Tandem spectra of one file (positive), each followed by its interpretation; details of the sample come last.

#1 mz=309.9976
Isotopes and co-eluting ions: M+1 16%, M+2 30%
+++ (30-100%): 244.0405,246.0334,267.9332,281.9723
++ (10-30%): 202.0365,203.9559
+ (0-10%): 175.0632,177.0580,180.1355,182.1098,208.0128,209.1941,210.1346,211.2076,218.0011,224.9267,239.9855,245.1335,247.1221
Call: Reads as inorganic or metal-containing ion. This scan alone may not settle the call. Confidence 0.78. Retention 264 s. Energy setting: 35.

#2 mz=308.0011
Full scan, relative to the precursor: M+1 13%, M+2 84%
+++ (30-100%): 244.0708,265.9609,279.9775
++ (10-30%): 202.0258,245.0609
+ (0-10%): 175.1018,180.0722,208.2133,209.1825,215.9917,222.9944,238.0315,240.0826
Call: Reads as inorganic or metal-containing ion. This scan alone may not settle the call. Confidence 0.78. Retention 276 s. Energy setting: 35.

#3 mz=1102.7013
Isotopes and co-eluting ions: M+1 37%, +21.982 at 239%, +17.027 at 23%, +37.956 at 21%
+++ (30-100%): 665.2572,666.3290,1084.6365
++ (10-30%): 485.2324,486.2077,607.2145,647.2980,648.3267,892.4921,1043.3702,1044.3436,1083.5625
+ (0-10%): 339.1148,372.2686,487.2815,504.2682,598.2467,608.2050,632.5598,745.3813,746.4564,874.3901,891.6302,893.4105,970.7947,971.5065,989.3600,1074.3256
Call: [M+H]+ of C60H92N8O11; a weak lead is Aureobasidin A, CCC(C)C1NC(=O)C2CCCN2C(=O)C(Cc2ccccc2)N(C)C(=O)C(Cc2ccccc2)NC(=O)C(C(C)C)N(C)C(=O)C(C(C)CC)OC(=O)C(C(C)(C)O)N(C)C(=O)C(CC(C)C)NC(=O)C(C(C)C)N(C)C1=O or something close to it. The selected precursor is its M+1 isotope peak. Confidence 0.52. Retention 275 s. Energy setting: 35.

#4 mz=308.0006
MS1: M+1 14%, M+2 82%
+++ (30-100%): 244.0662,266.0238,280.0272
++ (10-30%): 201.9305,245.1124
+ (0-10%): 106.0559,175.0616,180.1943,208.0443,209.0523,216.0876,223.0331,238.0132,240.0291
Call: Reads as inorganic or metal-containing ion. This scan alone may not settle the call. Confidence 0.78. Retention 272 s. Energy setting: 35.

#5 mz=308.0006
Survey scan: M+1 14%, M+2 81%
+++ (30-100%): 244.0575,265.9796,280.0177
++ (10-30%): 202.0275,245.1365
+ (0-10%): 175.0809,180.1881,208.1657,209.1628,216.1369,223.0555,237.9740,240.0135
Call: Reads as inorganic or metal-containing ion. This scan alone may not settle the call. Confidence 0.78. Retention 268 s. Energy setting: 35.

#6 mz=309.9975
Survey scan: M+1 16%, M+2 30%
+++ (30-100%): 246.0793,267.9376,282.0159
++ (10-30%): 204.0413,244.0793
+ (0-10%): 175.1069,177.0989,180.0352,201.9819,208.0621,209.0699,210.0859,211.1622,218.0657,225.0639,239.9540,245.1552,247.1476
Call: Reads as inorganic or metal-containing ion. This scan alone may not settle the call. Confidence 0.78. Retention 271 s. Energy setting: 35.

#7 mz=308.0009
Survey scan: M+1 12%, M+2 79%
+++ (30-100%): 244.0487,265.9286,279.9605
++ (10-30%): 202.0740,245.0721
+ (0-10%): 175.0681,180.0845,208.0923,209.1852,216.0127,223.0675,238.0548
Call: Reads as inorganic or metal-containing ion. This scan alone may not settle the call. Confidence 0.78. Retention 266 s. Energy setting: 35.

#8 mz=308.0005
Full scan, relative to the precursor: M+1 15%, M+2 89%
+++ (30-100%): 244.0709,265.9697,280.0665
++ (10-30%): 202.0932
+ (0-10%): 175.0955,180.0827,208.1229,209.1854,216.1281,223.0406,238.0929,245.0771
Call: Reads as inorganic or metal-containing ion. This scan alone may not settle the call. Confidence 0.78. Retention 274 s. Energy setting: 35.

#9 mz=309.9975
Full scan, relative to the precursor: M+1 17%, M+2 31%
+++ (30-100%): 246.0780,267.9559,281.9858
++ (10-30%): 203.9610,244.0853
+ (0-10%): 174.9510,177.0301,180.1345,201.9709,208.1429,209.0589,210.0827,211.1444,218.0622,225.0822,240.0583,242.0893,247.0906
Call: Reads as inorganic or metal-containing ion. This scan alone may not settle the call. Confidence 0.78. Retention 272 s. Energy setting: 35.

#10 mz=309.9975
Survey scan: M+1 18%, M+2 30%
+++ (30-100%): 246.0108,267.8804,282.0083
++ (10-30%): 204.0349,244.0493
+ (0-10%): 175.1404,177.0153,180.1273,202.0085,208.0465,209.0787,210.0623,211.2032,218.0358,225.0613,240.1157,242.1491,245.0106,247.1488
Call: Reads as inorganic or metal-containing ion. This scan alone may not settle the call. Confidence 0.78. Retention 268 s. Energy setting: 35.

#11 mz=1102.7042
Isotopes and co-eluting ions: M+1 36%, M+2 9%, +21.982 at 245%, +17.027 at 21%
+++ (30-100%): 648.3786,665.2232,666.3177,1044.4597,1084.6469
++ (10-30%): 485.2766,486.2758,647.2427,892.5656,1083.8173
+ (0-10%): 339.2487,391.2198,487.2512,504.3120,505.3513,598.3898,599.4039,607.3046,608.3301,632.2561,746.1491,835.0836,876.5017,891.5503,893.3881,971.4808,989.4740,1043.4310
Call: [M+H]+ of C60H92N8O11; a weak lead is Aureobasidin A, CCC(C)C1NC(=O)C2CCCN2C(=O)C(Cc2ccccc2)N(C)C(=O)C(Cc2ccccc2)NC(=O)C(C(C)C)N(C)C(=O)C(C(C)CC)OC(=O)C(C(C)(C)O)N(C)C(=O)C(CC(C)C)NC(=O)C(C(C)C)N(C)C1=O or something close to it. The selected precursor is its M+1 isotope peak. Confidence 0.52. Retention 270 s. Energy setting: 35.

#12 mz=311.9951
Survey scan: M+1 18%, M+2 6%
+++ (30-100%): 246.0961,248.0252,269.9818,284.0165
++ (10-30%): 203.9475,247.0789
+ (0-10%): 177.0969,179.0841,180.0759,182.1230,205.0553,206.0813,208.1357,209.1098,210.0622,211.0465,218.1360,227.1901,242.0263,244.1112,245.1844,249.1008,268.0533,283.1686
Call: Reads as inorganic or metal-containing ion. This scan alone may not settle the call. Confidence 0.78. Retention 276 s. Energy setting: 35.

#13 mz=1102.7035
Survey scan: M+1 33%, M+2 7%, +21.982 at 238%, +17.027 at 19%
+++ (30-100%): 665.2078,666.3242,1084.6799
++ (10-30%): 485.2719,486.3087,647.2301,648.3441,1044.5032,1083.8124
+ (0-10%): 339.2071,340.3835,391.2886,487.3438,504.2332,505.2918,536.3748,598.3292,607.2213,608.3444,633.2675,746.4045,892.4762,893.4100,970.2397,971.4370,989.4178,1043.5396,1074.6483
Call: [M+H]+ of C60H92N8O11; a weak lead is Aureobasidin A, CCC(C)C1NC(=O)C2CCCN2C(=O)C(Cc2ccccc2)N(C)C(=O)C(Cc2ccccc2)NC(=O)C(C(C)C)N(C)C(=O)C(C(C)CC)OC(=O)C(C(C)(C)O)N(C)C(=O)C(CC(C)C)NC(=O)C(C(C)C)N(C)C1=O or something close to it. The selected precursor is its M+1 isotope peak. Confidence 0.52. Retention 271 s. Energy setting: 35.

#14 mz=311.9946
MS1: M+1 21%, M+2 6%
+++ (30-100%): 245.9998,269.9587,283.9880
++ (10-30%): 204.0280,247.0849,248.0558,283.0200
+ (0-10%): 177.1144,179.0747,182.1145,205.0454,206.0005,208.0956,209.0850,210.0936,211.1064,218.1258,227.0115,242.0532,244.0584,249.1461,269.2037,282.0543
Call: Reads as metal adduct ion. This scan alone may not settle the call. Confidence 0.69. Retention 268 s. Energy setting: 35.

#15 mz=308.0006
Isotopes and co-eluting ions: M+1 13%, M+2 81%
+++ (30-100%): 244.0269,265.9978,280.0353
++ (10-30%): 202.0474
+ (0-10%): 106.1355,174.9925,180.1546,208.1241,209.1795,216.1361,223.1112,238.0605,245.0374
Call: Reads as inorganic or metal-containing ion. This scan alone may not settle the call. Confidence 0.78. Retention 270 s. Energy setting: 35.

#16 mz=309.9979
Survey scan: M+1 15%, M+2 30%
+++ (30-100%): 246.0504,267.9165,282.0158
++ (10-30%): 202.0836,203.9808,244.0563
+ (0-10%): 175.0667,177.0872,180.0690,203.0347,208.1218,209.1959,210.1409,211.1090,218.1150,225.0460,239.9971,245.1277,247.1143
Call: Reads as inorganic or metal-containing ion. This scan alone may not settle the call. Confidence 0.78. Retention 276 s. Energy setting: 35.

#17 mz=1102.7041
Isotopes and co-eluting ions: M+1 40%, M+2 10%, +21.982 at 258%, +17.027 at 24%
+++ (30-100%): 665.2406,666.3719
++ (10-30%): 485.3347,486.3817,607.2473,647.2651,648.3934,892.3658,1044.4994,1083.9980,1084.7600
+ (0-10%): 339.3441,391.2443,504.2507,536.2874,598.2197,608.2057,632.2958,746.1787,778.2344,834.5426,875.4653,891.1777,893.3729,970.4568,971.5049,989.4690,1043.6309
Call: [M+H]+ of C60H92N8O11; a weak lead is Aureobasidin A, CCC(C)C1NC(=O)C2CCCN2C(=O)C(Cc2ccccc2)N(C)C(=O)C(Cc2ccccc2)NC(=O)C(C(C)C)N(C)C(=O)C(C(C)CC)OC(=O)C(C(C)(C)O)N(C)C(=O)C(CC(C)C)NC(=O)C(C(C)C)N(C)C1=O or something close to it. The selected precursor is its M+1 isotope peak. Confidence 0.52. Retention 273 s. Energy setting: 35.

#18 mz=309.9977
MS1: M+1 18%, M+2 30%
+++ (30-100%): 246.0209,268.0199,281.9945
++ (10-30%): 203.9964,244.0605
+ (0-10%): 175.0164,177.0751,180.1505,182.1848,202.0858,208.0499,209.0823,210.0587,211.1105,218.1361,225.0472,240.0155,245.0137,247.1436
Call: Reads as inorganic or metal-containing ion. This scan alone may not settle the call. Confidence 0.78. Retention 266 s. Energy setting: 35.

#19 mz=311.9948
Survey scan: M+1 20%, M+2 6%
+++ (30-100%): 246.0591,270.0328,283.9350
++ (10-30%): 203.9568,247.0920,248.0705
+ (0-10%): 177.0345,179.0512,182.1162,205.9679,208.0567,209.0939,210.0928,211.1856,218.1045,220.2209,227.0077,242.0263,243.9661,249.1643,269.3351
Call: Reads as metal adduct ion. This scan alone may not settle the call. Confidence 0.69. Retention 265 s. Energy setting: 35.

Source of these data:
Organism listed for the study: Brassica oleracea var. capitata
Mass spectrometer: LTQ-FT (Thermo Fisher Scientific)
Sample: organism: Brassica oleracea var. capitata; cultivar: K7-705; tissue: leaf
Project: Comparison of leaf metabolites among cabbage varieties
